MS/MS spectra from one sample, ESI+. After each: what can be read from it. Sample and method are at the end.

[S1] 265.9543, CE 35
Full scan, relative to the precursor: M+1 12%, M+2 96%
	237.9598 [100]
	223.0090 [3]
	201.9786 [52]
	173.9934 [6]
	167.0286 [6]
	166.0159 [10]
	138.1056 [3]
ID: Reads as inorganic or metal-containing ion. A better scan would help confirm this. (p = 0.78). Observed at 55.9 min.

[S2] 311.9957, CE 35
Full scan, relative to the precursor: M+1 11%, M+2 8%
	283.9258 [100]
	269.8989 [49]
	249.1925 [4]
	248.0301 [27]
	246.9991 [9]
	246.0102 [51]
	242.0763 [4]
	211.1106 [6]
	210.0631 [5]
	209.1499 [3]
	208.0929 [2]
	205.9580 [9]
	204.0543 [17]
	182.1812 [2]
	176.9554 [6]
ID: Reads as inorganic or metal-containing ion. A better scan would help confirm this. (p = 0.78). Observed at 55.9 min.

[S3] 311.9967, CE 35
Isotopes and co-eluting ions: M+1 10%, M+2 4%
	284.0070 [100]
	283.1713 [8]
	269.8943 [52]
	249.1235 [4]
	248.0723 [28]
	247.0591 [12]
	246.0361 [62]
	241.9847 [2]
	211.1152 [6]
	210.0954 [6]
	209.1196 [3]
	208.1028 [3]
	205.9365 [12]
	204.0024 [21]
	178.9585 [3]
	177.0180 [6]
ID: Reads as inorganic or metal-containing ion. A better scan would help confirm this. (p = 0.78). Observed at 56.0 min.

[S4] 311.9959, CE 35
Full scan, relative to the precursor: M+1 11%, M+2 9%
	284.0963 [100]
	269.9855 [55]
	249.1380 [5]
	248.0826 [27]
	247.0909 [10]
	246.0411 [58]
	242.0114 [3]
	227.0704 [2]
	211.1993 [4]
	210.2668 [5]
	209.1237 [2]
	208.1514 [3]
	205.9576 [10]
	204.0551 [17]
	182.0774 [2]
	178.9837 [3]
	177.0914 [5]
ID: Reads as inorganic or metal-containing ion. A better scan would help confirm this. (p = 0.78). Observed at 55.9 min.

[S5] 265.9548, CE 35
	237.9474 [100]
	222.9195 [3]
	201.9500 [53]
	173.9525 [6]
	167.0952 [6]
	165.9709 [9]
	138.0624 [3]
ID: Reads as inorganic or metal-containing ion. (p = 0.80). Observed at 55.8 min.

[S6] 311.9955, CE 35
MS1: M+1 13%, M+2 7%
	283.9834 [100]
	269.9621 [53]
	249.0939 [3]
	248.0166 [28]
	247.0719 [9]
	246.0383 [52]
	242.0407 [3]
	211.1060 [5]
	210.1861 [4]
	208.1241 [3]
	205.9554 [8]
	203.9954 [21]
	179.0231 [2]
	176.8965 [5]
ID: Reads as inorganic or metal-containing ion. A better scan would help confirm this. (p = 0.78). Observed at 56.0 min.

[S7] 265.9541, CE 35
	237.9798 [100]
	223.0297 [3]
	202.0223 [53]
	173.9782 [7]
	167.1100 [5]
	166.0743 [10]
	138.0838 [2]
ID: Reads as inorganic or metal-containing ion. A better scan would help confirm this. (p = 0.78). Observed at 55.8 min.

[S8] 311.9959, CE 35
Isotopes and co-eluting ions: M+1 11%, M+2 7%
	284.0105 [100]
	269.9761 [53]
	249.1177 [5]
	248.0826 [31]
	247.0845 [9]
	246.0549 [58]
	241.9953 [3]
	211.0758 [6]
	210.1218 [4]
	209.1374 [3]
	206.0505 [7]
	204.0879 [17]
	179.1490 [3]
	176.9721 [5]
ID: Reads as inorganic or metal-containing ion. A better scan would help confirm this. (p = 0.78). Observed at 55.9 min.

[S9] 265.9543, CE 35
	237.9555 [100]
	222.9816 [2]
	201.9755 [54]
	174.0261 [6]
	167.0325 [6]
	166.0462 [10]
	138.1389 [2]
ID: Reads as inorganic or metal-containing ion. A better scan would help confirm this. (p = 0.78). Observed at 55.9 min.

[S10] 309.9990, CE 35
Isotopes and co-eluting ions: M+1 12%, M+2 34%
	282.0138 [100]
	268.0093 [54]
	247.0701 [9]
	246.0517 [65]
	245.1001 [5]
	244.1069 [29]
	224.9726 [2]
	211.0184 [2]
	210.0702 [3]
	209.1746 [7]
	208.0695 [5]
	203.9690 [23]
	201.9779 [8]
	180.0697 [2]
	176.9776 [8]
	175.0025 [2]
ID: Reads as inorganic or metal-containing ion. A better scan would help confirm this. (p = 0.78). Observed at 56.0 min.

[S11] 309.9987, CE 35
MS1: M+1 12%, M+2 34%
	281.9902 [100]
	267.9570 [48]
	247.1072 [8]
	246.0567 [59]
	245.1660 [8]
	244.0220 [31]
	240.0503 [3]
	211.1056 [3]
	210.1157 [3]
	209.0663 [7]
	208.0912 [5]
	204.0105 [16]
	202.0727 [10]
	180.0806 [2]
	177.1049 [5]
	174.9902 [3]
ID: Reads as inorganic or metal-containing ion. A better scan would help confirm this. (p = 0.78). Observed at 55.9 min.

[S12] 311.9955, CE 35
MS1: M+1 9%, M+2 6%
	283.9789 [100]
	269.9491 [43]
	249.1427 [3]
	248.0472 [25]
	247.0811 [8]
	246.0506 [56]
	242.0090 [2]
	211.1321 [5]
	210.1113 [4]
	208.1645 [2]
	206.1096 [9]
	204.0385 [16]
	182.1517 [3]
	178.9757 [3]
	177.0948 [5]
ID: Reads as inorganic or metal-containing ion. A better scan would help confirm this. (p = 0.78). Observed at 55.8 min.

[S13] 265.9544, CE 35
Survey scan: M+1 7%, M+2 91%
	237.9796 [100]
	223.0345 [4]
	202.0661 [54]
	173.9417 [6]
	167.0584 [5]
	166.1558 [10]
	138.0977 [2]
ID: Reads as inorganic or metal-containing ion. A better scan would help confirm this. (p = 0.78). Observed at 55.9 min.

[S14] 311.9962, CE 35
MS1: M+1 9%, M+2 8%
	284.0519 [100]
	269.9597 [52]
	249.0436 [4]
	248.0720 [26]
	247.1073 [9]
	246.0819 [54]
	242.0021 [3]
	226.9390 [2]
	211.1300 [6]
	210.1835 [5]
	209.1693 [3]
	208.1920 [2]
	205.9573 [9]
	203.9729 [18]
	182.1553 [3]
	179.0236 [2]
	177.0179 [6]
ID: Reads as inorganic or metal-containing ion. A better scan would help confirm this. (p = 0.78). Observed at 56.0 min.

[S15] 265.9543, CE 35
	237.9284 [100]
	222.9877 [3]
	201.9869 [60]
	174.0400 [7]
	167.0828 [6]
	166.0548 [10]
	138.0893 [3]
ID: Reads as inorganic or metal-containing ion. A better scan would help confirm this. (p = 0.78). Observed at 56.0 min.

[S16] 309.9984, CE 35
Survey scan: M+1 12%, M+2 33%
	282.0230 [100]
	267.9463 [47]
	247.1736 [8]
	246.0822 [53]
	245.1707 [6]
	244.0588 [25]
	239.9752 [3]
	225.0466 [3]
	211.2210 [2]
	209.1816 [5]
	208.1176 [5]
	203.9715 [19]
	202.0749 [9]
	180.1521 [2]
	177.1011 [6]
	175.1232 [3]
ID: Reads as inorganic or metal-containing ion. A better scan would help confirm this. (p = 0.78). Observed at 55.8 min.

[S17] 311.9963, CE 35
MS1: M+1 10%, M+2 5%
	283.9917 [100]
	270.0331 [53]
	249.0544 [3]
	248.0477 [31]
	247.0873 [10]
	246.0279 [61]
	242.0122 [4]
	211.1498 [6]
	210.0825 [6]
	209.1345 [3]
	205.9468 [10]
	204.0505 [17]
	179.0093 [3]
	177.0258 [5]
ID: Reads as metal adduct ion. A better scan would help confirm this. (p = 0.69). Observed at 55.8 min.

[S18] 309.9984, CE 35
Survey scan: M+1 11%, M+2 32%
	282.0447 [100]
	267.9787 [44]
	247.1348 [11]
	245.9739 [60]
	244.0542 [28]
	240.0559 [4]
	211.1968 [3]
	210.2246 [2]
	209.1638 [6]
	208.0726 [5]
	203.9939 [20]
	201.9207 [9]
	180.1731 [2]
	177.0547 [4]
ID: Reads as inorganic or metal-containing ion. A better scan would help confirm this. (p = 0.78). Observed at 56.0 min.

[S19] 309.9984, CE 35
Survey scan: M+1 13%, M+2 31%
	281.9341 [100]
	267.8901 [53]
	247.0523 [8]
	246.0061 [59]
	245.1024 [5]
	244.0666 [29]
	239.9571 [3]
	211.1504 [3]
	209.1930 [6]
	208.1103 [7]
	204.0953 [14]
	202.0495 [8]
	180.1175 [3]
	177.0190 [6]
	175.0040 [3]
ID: Reads as inorganic or metal-containing ion. A better scan would help confirm this. (p = 0.78). Observed at 55.9 min.

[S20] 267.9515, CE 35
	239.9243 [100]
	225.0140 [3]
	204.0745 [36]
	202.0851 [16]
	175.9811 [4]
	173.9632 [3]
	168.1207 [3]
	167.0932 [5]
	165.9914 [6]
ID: Reads as inorganic or metal-containing ion. A better scan would help confirm this. (p = 0.78). Observed at 55.9 min.

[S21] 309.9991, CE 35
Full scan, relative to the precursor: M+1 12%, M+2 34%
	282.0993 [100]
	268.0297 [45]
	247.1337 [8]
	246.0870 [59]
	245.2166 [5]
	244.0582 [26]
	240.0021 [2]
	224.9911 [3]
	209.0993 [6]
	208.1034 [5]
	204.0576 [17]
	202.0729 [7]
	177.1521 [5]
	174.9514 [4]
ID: Reads as inorganic or metal-containing ion. A better scan would help confirm this. (p = 0.78). Observed at 55.8 min.

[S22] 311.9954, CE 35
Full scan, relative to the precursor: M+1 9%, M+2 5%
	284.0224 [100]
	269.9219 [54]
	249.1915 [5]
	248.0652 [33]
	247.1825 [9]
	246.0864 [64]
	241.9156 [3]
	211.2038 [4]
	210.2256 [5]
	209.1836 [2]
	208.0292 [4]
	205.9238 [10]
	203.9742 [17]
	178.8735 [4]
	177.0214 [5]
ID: Reads as inorganic or metal-containing ion. A better scan would help confirm this. (p = 0.78). Observed at 55.9 min.

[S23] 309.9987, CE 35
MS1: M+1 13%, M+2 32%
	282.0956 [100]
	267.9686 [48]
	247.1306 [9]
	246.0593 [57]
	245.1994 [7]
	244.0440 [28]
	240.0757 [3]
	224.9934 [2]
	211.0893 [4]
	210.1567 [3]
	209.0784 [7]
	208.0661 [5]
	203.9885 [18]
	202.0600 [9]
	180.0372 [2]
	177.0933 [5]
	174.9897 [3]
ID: Reads as inorganic or metal-containing ion. A better scan would help confirm this. (p = 0.78). Observed at 55.9 min.

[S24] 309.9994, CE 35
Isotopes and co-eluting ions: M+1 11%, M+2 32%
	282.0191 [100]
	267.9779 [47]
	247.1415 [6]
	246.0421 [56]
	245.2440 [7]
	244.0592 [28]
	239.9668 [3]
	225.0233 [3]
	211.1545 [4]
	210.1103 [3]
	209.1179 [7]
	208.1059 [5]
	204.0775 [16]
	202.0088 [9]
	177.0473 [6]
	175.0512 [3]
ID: Reads as inorganic or metal-containing ion. A better scan would help confirm this. (p = 0.78). Observed at 56.0 min.

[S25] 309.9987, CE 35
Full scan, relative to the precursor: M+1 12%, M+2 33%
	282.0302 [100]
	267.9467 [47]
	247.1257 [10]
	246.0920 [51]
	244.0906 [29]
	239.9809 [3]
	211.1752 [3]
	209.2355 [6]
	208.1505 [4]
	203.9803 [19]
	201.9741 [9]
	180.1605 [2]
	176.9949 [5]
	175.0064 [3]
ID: Reads as inorganic or metal-containing ion. A better scan would help confirm this. (p = 0.78). Observed at 55.9 min.

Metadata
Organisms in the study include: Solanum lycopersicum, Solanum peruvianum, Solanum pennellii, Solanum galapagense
Instrument: LTQ-FT (Thermo Fisher Scientific)
Run details: tissue: fruit; cultivar: LA1589; organism: Solanum pimpinellifolium
Title: Comparison of fruit metabolites among tomato varieties 2
Repository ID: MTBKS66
